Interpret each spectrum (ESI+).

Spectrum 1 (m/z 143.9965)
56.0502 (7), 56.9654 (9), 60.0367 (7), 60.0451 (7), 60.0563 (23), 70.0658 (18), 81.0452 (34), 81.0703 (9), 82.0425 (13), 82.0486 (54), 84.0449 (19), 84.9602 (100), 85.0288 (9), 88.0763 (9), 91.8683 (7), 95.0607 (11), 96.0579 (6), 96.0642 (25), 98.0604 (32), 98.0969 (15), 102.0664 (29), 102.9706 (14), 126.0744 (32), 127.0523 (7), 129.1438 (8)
Likely inorganic or metal-containing ion. A better scan would help confirm this. Retention 2.0 min.

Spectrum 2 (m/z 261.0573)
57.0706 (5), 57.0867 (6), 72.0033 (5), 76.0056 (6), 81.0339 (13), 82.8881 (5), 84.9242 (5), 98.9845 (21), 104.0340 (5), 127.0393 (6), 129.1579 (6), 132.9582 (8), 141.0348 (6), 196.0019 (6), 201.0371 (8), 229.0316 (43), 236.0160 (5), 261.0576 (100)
Tentative composition C8H14NaO8+. A better scan would help confirm this. Retention 2.2 min.
Peaks:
m/z 261.0576 C8H14NaO8+ (precursor)
m/z 229.0316 C7H10NaO7+ (CH4O lost)
m/z 201.0371 C6H10NaO6+ (C2H4O2 lost)
m/z 127.0393 C6H7O3+
m/z 81.0339 C5H5O+
m/z 57.0706 C4H9+

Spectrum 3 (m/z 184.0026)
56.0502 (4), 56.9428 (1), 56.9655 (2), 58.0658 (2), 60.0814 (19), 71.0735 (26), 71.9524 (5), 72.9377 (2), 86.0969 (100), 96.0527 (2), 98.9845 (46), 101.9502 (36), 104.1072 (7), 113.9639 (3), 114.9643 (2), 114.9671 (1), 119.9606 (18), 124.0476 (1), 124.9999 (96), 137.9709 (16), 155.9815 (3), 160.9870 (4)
Likely inorganic or metal-containing ion. A better scan would help confirm this. Retention 2.0 min.

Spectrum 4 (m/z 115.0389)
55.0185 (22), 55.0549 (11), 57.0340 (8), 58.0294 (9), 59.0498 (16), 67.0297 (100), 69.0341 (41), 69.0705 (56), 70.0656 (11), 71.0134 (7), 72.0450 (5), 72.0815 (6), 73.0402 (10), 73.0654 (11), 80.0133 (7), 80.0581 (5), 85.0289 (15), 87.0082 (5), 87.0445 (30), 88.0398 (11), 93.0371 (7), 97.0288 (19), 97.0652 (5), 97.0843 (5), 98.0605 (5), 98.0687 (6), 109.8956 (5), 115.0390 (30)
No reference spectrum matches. No confident formula. Precursor loses H2O to 97.0288, CO to 87.0445, CH2O2 to 69.0341, C2H4O2 to 55.0185. Small ions: 97.0288 C5H5O2+, 87.0445 C4H7O2+, 85.0289 C4H5O2+, 73.0402 C2H5N2O+, 71.0134 C3H3O2+, 69.0341 C4H5O+, 67.0297 C3H3N2+, 59.0498 C3H7O+, 58.0294 C2H4NO+, 57.0340 C3H5O+, 55.0549 C4H7+, 55.0185 C3H3O+. Retention 2.0 min.

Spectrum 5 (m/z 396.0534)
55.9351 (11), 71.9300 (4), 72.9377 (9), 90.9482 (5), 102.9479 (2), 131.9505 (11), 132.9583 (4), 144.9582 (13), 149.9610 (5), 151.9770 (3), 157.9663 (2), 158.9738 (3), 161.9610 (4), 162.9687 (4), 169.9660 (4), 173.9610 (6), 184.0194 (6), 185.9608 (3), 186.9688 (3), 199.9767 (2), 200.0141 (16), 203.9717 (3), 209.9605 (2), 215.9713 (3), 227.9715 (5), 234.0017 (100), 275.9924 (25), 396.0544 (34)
C12H23KNO7S2+; most likely C12H23NO7S2 as [M+K]+. No structure assigned. Likely class: Organooxygen compounds. Another ion of the same compound would help confirm this. Retention 2.1 min.
Peaks:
m/z 396.0544 C12H23KNO7S2+ (precursor)
m/z 275.9924 C11H11KNOS2+
m/z 200.0141 C6H11KNO2S+
m/z 184.0194 C6H11KNOS+

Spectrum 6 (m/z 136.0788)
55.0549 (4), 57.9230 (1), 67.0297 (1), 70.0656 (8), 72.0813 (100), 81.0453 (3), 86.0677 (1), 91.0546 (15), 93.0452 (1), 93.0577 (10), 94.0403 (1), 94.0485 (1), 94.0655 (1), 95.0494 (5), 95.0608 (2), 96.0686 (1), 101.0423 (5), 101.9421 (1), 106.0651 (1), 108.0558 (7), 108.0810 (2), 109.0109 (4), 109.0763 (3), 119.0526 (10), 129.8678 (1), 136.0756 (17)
Tentative composition C5H14NOS+. The call may need more than this one scan. Retention 2.0 min.
Candidates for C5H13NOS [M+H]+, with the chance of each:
4-methylsulfinylbutan-1-amine, CS(=O)CCCCN 0.22
other 0.78
Peaks:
m/z 119.0526 C5H11OS+ (NH3 lost)
m/z 101.0423 C5H9S+ (H2O + NH3 lost)
m/z 72.0813 C4H10N+ (CH4OS lost)
m/z 70.0656 C4H8N+ (CH6OS lost)
m/z 55.0549 C4H7+ (CH7NOS lost)

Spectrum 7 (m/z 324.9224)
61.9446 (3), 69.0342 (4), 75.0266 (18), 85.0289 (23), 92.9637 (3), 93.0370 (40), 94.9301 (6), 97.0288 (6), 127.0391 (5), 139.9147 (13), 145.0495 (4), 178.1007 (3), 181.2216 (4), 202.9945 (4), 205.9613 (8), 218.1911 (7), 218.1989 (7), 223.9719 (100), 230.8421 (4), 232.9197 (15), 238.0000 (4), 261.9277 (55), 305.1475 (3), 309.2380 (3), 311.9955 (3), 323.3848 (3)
Likely inorganic or metal-containing ion. Retention 2.0 min.

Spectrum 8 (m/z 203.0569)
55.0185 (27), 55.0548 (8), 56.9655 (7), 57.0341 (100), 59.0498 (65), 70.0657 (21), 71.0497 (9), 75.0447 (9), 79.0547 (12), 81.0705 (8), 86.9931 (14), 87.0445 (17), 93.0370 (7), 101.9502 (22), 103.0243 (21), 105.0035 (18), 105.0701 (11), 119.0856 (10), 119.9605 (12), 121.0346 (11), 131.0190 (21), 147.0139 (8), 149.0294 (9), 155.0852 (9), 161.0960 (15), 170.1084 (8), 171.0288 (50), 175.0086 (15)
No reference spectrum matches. No confident formula. Small ions: 87.0445 C4H7O2+, 81.0705 C6H9+, 79.0547 C6H7+, 75.0447 C3H7O2+, 71.0497 C4H7O+, 70.0657 C4H8N+, 59.0498 C3H7O+, 57.0341 C3H5O+, 55.0548 C4H7+, 55.0185 C3H3O+. Retention 2.2 min.

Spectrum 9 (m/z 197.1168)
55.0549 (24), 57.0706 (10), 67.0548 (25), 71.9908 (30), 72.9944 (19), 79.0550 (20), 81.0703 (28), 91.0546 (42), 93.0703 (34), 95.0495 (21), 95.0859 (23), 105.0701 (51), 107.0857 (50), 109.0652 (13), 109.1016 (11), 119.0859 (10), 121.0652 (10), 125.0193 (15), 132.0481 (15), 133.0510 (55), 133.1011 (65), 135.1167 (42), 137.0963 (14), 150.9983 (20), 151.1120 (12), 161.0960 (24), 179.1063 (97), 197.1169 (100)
C11H17O3+; most likely C11H16O3 as [M+H]+. No structure assigned. Retention 2.2 min.
Candidates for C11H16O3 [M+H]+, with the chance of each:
Loliolide, CC1(C)CC(O)CC2(C)OC(=O)C=C12 0.17
8-ethyl-8-hydroxy-4-oxatricyclo[5.2.1.02,6]decan-3-one, CCC1(O)CC2CC1C1COC(=O)C21 0.07
8-ethyl-9-hydroxy-4-oxatricyclo[5.2.1.02,6]decan-3-one, CCC1C(O)C2CC1C1COC(=O)C21 0.05
9-ethyl-9-hydroxy-4-oxatricyclo[5.2.1.02,6]decan-3-one, CCC1(O)CC2CC1C1C(=O)OCC21 0.05
9-ethyl-8-hydroxy-4-oxatricyclo[5.2.1.02,6]decan-3-one, CCC1C(O)C2CC1C1C(=O)OCC21 0.04
other 0.62
Peaks:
m/z 197.1169 C11H17O3+ (precursor)
m/z 179.1063 C11H15O2+ (H2O lost)
m/z 161.0960 C11H13O+ (2 H2O lost)
m/z 151.1120 C10H15O+ (CH2O2 lost)
m/z 137.0963 C9H13O+ (C2H4O2 lost)
m/z 135.1167 C10H15+ (CH2O3 lost)
m/z 133.1011 C10H13+ (CH2O2 + H2O lost)
m/z 121.0652 C8H9O+ (C3H8O2 lost)
m/z 119.0859 C9H11+ (C2H6O3 lost)
m/z 109.1016 C8H13+ (C3H4O3 lost)
m/z 109.0652 C7H9O+ (C4H8O2 lost)
m/z 107.0857 C8H11+ (C3H6O3 lost)
m/z 105.0701 C8H9+ (C3H8O3 lost)
m/z 95.0859 C7H11+
m/z 95.0495 C6H7O+
m/z 93.0703 C7H9+
m/z 91.0546 C7H7+
m/z 81.0703 C6H9+
m/z 79.0550 C6H7+
m/z 67.0548 C5H7+
m/z 57.0706 C4H9+
m/z 55.0549 C4H7+

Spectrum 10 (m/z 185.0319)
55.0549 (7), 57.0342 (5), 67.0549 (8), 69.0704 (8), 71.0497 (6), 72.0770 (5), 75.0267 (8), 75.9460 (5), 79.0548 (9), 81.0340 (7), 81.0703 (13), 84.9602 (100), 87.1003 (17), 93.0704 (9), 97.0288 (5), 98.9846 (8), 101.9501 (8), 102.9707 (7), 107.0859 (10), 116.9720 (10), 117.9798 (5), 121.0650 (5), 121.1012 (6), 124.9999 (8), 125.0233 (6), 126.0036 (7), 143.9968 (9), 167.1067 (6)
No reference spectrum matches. No confident formula. Small ions: 81.0340 C5H5O+. Retention 2.0 min.

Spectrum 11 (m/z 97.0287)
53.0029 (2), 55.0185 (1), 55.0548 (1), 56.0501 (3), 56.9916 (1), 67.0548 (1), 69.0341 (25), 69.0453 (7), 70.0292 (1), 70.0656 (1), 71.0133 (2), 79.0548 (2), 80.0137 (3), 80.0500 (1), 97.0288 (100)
C5H5O2+; most likely C5H4O2 as [M+H]+. No structure assigned. Retention 1.9 min.
Candidates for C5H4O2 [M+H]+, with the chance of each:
4-Pyrone, O=c1ccocc1 0.10
4-Cyclopentene-1,3-dione, O=C1C=CC(=O)C1 0.04
2-Pyrone, O=c1cccco1 0.04
C#CC(=O)C=CO (in silico) 0.03
other 0.79
Peaks:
m/z 97.0288 C5H5O2+ (precursor)
m/z 71.0133 C3H3O2+ (C2H2 lost)
m/z 69.0341 C4H5O+ (CO lost)
m/z 53.0029 C3HO+ (C2H4O lost)

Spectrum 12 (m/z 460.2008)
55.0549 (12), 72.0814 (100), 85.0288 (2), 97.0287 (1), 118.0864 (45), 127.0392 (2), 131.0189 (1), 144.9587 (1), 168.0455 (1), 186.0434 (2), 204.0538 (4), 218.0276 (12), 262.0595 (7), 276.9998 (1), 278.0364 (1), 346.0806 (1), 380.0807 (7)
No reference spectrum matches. No confident formula. Small ions: 118.0864 C5H12NO2+, 72.0814 C4H10N+, 55.0549 C4H7+. Retention 2.1 min.

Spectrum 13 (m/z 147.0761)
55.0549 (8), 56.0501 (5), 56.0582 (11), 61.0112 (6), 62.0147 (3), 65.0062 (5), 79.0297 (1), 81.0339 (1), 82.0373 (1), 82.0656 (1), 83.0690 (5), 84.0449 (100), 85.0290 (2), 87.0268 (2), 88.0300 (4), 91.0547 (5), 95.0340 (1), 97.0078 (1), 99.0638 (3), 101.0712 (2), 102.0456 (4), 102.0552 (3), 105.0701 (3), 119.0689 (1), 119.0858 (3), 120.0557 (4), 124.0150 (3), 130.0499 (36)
Tentatively Glutamine, NC(=O)CCC(N)C(=O)O (C5H10N2O3, [M+H]+). Retention 2.1 min.
Candidates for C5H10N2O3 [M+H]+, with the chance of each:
Glutamine, NC(=O)CCC(N)C(=O)O 0.51
other 0.49
Peaks:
m/z 130.0499 C5H8NO3+ (NH3 lost)
m/z 84.0449 C4H6NO+ (CH5NO2 lost)
m/z 56.0501 C3H6N+ (C2H5NO3 lost)
m/z 55.0549 C4H7+ (CH4N2O3 lost)

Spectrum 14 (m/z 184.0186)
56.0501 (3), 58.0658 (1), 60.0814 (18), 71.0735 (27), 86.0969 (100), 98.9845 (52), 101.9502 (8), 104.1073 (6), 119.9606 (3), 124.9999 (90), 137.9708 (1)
Tentative composition C6H11KNOS+. Another ion of the same compound would help confirm this. Much of the strong signal is not assigned to this ion. Retention 1.9 min.

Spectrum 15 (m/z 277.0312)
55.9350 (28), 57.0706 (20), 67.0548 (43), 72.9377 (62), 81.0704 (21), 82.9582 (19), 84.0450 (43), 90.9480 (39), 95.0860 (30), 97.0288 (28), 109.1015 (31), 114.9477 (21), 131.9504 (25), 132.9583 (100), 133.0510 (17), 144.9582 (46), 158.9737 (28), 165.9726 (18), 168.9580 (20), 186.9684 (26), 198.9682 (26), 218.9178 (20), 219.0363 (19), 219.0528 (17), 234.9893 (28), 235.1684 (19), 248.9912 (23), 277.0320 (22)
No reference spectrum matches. No confident formula. Small ions: 97.0288 C5H5O2+, 67.0548 C5H7+, 57.0706 C4H9+. Retention 2.1 min.

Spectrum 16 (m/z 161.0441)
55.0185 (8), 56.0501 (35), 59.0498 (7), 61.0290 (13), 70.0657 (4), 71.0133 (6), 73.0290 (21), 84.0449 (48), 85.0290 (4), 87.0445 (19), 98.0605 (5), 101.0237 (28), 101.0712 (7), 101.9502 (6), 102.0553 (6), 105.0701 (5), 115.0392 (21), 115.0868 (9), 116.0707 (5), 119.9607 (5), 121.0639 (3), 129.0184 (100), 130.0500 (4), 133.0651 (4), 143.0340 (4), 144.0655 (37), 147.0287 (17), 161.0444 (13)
C6H9O5+; most likely C6H8O5 as [M+H]+. No structure assigned. Retention 2.1 min.
Candidates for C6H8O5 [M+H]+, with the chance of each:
2-hydroxy-3,4-dimethoxy-2H-furan-5-one, COC1=C(OC)C(O)OC1=O 0.08
COC1=C(O)C(=O)OC1OC (in silico) 0.05
other 0.87
Peaks:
m/z 161.0444 C6H9O5+ (precursor)
m/z 147.0287 C5H7O5+ (CH2 lost)
m/z 129.0184 C5H5O4+ (CH4O lost)
m/z 115.0392 C5H7O3+ (CH2O2 lost)
m/z 101.0237 C4H5O3+ (C2H4O2 lost)
m/z 87.0445 C4H7O2+ (C2H2O3 lost)
m/z 73.0290 C3H5O2+ (C3H4O3 lost)
m/z 71.0133 C3H3O2+ (C3H6O3 lost)
m/z 61.0290 C2H5O2+
m/z 59.0498 C3H7O+
m/z 55.0185 C3H3O+

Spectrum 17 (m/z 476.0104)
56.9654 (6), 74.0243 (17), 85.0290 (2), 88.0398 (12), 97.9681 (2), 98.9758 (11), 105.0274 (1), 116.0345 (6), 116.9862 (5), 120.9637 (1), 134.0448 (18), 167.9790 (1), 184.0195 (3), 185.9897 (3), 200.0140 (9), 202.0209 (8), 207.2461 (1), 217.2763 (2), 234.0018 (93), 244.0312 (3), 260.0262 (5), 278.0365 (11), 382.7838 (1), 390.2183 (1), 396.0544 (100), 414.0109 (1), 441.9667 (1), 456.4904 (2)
Tentatively Glucoraphanin, C[S+]([O-])CCCCC(=NOS(=O)(=O)O)SC1OC(CO)C(O)C(O)C1O or a related isomer (C12H23NO10S3, [M+K]+). Retention 2.1 min.
Candidates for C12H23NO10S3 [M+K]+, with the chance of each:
Glucoraphanin, C[S+]([O-])CCCCC(=NOS(=O)(=O)O)SC1OC(CO)C(O)C(O)C1O 0.33
other 0.67
Peaks:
m/z 396.0544 C12H23KNO7S2+ (SO3 lost)
m/z 278.0365 C6H16NO7S2+
m/z 260.0262 C6H14NO6S2+
m/z 202.0209 C4H12NO4S2+
m/z 200.0140 C6H11KNO2S+
m/z 134.0448 C4H8NO4+
m/z 116.0345 C4H6NO3+
m/z 98.9758 H3O4S+
m/z 88.0398 C3H6NO2+
m/z 74.0243 C2H4NO2+

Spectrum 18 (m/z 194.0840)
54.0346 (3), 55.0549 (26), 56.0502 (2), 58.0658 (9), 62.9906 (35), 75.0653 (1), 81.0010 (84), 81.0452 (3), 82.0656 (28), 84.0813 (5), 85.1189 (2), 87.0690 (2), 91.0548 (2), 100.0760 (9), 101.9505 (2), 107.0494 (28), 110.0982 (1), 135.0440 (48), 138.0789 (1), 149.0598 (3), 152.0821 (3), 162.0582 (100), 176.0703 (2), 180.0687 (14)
C7H16NO3S+; most likely C7H15NO3S as [M+H]+. No structure assigned. Retention 2.2 min.
Peaks:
m/z 180.0687 C6H14NO3S+ (CH2 lost)
m/z 162.0582 C6H12NO2S+ (CH4O lost)
m/z 107.0494 C7H7O+ (H9NO2S lost)
m/z 100.0760 C5H10NO+ (C2H6O2S lost)
m/z 84.0813 C5H10N+
m/z 82.0656 C5H8N+
m/z 81.0010 CH5O2S+
m/z 62.9906 CH3OS+
m/z 58.0658 C3H8N+
m/z 55.0549 C4H7+

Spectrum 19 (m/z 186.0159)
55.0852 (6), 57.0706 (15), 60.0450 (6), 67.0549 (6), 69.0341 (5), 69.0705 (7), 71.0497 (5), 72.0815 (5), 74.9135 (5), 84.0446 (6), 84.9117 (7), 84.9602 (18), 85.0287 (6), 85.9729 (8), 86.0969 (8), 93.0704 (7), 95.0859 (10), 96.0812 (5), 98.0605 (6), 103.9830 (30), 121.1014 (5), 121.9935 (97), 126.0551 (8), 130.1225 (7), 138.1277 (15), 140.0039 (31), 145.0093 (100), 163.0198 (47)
Ion formula C5H9KNO4+; adduct and structure open. Another ion of the same compound would help confirm this. Much of the strong signal is not assigned to this ion. Retention 2.0 min.

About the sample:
Sample origin: Arabidopsis thaliana
Mass spectrometer: Q Exactive
Time: 0 h after wounding
Treatment: wounding
Setting: far-red enriched light
Genotype: sulfotransferase 2a mutant
Method: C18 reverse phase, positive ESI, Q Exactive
Material: leaves
Extract: methanol-water (1:1)
Title: Athaliana WT mutant 0-6h positive mode
MassIVE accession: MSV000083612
